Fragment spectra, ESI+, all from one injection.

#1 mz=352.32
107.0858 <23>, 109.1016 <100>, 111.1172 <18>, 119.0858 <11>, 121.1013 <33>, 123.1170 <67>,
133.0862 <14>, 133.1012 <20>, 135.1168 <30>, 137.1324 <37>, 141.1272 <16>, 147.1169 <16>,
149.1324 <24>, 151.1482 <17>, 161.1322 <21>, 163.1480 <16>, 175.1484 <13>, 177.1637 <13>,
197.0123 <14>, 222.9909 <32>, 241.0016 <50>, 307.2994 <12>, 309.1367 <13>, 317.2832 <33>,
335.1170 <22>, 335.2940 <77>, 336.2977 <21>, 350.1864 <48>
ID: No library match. No confident formula. By mass alone: 151.1482 C11H19+, 147.1169 C11H15+, 135.1168 C10H15+, 133.1012 C10H13+, 133.0862 C6H13O3+, 123.1170 C9H15+, 121.1013 C9H13+, 119.0858 C9H11+, 111.1172 C8H15+, 109.1016 C8H13+, 107.0858 C8H11+. tR 39.8 min.

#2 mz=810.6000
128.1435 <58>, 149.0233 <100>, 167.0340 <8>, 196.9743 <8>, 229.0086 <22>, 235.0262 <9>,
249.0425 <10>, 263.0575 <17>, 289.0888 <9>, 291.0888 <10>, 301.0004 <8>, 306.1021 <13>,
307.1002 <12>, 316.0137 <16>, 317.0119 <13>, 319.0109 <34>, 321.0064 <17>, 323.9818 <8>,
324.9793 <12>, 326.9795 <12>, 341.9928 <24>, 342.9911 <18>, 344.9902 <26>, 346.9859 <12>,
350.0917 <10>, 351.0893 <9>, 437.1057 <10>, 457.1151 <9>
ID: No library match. No confident formula. By mass alone: 128.1435 C8H18N+. tR 39.8 min.

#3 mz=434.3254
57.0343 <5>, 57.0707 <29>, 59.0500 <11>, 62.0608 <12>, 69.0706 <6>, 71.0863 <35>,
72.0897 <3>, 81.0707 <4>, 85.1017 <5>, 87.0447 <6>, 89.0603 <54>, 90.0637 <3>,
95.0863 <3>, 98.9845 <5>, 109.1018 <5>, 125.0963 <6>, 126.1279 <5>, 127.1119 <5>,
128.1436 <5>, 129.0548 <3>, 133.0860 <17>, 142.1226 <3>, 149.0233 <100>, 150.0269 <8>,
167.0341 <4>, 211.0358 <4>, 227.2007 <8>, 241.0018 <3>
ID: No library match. No confident formula. By mass alone: 128.1436 C8H18N+, 127.1119 C8H15O+, 125.0963 C8H13O+, 89.0603 C4H9O2+, 87.0447 C4H7O2+, 85.1017 C6H13+, 71.0863 C5H11+, 69.0706 C5H9+, 62.0608 C2H8NO+, 59.0500 C3H7O+, 57.0707 C4H9+. Possible markers: 89.0603 (polyethylene glycol unit). tR 39.8 min.

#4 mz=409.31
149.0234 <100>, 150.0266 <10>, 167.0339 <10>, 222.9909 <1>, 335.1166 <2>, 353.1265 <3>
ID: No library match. No confident formula. tR 39.8 min.

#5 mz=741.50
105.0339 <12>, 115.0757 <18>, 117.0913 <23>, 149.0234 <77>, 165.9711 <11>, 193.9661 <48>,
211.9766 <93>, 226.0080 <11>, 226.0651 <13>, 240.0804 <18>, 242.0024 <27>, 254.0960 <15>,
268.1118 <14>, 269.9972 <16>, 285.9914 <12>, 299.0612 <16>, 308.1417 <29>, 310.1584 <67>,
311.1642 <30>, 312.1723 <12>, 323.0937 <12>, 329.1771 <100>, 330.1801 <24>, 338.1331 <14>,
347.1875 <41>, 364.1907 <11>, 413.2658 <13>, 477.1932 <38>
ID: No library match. No confident formula. By mass alone: 117.0913 C6H13O2+, 115.0757 C6H11O2+. tR 39.8 min.

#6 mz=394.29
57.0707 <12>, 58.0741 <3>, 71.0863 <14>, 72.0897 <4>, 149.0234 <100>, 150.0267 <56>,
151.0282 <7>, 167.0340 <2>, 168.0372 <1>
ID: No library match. No confident formula. By mass alone: 71.0863 C5H11+, 57.0707 C4H9+. tR 39.8 min.

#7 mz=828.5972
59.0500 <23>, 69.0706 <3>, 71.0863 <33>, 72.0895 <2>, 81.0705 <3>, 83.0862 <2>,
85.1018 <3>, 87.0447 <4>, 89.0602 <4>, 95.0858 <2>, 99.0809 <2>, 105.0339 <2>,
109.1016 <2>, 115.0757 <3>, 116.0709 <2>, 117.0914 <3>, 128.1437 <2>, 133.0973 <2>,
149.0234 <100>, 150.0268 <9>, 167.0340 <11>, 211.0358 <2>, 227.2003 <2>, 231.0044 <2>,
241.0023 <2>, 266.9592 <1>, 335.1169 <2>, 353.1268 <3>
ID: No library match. No confident formula. By mass alone: 71.0863 C5H11+, 59.0500 C3H7O+. tR 39.9 min.

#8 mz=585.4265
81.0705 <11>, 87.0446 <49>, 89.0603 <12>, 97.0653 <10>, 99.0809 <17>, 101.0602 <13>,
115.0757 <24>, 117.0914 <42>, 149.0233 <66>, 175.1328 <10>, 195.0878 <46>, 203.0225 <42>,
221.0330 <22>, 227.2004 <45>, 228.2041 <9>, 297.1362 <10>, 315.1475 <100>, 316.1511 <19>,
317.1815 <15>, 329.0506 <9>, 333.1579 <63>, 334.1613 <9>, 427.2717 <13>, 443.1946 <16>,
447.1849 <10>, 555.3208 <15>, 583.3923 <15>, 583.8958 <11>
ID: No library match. No confident formula. By mass alone: 117.0914 C6H13O2+, 115.0757 C6H11O2+, 101.0602 C5H9O2+, 99.0809 C6H11O+, 97.0653 C6H9O+, 89.0603 C4H9O2+, 87.0446 C4H7O2+, 81.0705 C6H9+. tR 39.9 min.

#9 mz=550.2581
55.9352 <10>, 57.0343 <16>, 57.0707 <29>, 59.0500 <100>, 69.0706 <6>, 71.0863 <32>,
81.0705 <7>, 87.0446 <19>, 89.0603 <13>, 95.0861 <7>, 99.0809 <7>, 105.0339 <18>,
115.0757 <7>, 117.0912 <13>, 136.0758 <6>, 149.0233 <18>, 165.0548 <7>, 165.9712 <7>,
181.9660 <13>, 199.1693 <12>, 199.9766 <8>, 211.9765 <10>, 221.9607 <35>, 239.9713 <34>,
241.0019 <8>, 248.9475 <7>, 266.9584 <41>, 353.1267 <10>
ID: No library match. No confident formula. By mass alone: 117.0912 C6H13O2+, 115.0757 C6H11O2+, 99.0809 C6H11O+, 95.0861 C7H11+, 89.0603 C4H9O2+, 87.0446 C4H7O2+, 81.0705 C6H9+, 71.0863 C5H11+, 69.0706 C5H9+, 59.0500 C3H7O+, 57.0707 C4H9+, 57.0343 C3H5O+. tR 39.9 min.

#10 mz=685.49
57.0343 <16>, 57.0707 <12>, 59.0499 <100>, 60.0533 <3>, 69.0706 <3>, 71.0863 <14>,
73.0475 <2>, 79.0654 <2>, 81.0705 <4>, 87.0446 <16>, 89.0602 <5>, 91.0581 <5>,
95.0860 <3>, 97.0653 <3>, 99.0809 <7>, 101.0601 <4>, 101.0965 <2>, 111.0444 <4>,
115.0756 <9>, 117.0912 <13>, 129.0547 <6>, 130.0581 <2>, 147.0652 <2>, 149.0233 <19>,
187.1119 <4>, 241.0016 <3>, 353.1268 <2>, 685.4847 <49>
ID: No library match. No confident formula. By mass alone: 117.0912 C6H13O2+, 115.0756 C6H11O2+, 99.0809 C6H11O+, 87.0446 C4H7O2+, 71.0863 C5H11+, 59.0499 C3H7O+, 57.0707 C4H9+, 57.0343 C3H5O+. tR 39.9 min.

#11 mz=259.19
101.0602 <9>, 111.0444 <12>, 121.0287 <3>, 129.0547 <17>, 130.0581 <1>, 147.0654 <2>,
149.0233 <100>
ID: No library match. No confident formula. By mass alone: 129.0547 C6H9O3+, 101.0602 C5H9O2+. tR 39.9 min.

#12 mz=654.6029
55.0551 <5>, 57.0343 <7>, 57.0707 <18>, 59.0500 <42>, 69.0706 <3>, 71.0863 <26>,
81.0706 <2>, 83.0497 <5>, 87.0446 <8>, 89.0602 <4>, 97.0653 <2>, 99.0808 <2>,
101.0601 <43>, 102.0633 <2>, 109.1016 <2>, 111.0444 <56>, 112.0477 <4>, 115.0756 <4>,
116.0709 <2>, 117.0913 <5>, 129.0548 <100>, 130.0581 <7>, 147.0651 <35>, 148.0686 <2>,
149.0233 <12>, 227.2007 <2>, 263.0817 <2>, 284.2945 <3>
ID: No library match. No confident formula. By mass alone: 129.0548 C6H9O3+, 111.0444 C6H7O2+, 101.0601 C5H9O2+, 87.0446 C4H7O2+, 83.0497 C5H7O+, 71.0863 C5H11+, 59.0500 C3H7O+, 57.0707 C4H9+, 57.0343 C3H5O+. tR 39.9 min.

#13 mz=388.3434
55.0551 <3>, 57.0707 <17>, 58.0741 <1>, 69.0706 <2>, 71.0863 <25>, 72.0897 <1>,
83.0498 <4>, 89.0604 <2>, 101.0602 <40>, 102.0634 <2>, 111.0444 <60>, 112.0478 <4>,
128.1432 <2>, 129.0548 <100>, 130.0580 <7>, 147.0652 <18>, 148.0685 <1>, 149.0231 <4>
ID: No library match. No confident formula. By mass alone: 129.0548 C6H9O3+, 111.0444 C6H7O2+, 101.0602 C5H9O2+, 71.0863 C5H11+, 57.0707 C4H9+. tR 39.9 min.

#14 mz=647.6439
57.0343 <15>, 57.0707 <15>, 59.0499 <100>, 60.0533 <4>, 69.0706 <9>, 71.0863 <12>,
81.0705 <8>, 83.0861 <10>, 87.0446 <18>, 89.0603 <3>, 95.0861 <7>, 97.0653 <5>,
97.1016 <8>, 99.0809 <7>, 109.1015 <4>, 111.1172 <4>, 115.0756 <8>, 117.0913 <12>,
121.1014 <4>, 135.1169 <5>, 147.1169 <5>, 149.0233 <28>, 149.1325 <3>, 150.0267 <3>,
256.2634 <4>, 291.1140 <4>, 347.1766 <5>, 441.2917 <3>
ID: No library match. No confident formula. By mass alone: 147.1169 C11H15+, 117.0913 C6H13O2+, 115.0756 C6H11O2+, 99.0809 C6H11O+, 97.1016 C7H13+, 95.0861 C7H11+, 87.0446 C4H7O2+, 83.0861 C6H11+, 81.0705 C6H9+, 71.0863 C5H11+, 69.0706 C5H9+, 59.0499 C3H7O+, 57.0707 C4H9+, 57.0343 C3H5O+. tR 39.9 min.

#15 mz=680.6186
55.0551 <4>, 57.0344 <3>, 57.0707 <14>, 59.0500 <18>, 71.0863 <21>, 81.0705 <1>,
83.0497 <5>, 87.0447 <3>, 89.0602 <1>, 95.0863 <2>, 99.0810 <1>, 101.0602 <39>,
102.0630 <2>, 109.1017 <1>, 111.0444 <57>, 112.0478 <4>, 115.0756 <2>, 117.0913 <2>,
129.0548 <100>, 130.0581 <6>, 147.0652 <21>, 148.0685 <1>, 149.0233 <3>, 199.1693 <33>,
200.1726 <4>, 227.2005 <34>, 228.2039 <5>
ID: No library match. No confident formula. By mass alone: 129.0548 C6H9O3+, 111.0444 C6H7O2+, 101.0602 C5H9O2+, 83.0497 C5H7O+, 71.0863 C5H11+, 59.0500 C3H7O+, 57.0707 C4H9+. tR 39.9 min.

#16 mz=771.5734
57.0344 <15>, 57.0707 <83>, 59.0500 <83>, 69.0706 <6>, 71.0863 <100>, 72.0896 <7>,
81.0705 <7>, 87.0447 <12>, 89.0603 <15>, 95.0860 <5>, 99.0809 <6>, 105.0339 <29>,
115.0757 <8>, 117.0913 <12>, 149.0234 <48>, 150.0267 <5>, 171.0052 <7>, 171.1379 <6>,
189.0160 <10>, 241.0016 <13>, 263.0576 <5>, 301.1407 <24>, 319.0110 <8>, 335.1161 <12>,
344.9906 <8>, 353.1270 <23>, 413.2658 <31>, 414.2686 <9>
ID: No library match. No confident formula. By mass alone: 117.0913 C6H13O2+, 115.0757 C6H11O2+, 99.0809 C6H11O+, 95.0860 C7H11+, 89.0603 C4H9O2+, 87.0447 C4H7O2+, 81.0705 C6H9+, 71.0863 C5H11+, 69.0706 C5H9+, 59.0500 C3H7O+. tR 40.0 min.

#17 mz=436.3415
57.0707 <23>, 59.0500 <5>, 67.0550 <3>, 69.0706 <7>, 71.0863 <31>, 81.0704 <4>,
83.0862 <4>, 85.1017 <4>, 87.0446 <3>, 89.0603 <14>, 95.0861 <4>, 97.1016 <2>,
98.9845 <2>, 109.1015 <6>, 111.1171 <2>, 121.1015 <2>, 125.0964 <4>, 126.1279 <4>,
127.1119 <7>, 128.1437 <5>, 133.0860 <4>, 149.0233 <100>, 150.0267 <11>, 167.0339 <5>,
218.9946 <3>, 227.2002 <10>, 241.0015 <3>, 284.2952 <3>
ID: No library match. No confident formula. By mass alone: 128.1437 C8H18N+, 127.1119 C8H15O+, 109.1015 C8H13+, 89.0603 C4H9O2+, 71.0863 C5H11+, 69.0706 C5H9+, 57.0707 C4H9+. tR 40.0 min.

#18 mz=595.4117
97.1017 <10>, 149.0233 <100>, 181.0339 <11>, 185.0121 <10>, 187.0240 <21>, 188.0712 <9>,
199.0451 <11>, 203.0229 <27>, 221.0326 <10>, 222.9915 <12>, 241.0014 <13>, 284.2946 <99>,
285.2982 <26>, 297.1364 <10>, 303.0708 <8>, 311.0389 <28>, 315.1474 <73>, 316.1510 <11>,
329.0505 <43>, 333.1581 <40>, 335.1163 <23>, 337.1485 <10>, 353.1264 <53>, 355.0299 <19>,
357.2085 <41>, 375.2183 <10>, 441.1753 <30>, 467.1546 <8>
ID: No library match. No confident formula. By mass alone: 97.1017 C7H13+. tR 40.0 min.

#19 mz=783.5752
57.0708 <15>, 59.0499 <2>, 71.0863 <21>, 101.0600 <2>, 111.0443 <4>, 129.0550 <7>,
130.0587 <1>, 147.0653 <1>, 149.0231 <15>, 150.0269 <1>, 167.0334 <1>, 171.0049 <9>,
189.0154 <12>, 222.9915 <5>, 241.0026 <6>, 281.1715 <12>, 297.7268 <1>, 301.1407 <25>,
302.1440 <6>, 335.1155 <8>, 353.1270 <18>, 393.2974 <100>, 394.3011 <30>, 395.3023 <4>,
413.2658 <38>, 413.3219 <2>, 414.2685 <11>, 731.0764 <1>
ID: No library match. No confident formula. By mass alone: 129.0550 C6H9O3+, 71.0863 C5H11+. tR 40.0 min.

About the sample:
Species: Theonella swinhoei
Instrument: Q Exactive
Study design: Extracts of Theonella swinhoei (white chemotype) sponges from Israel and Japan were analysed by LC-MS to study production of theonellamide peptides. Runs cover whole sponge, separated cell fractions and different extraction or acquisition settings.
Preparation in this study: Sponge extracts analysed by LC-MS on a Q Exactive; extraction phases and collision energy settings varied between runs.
Project: Theonella swinhoei (white chemotype)
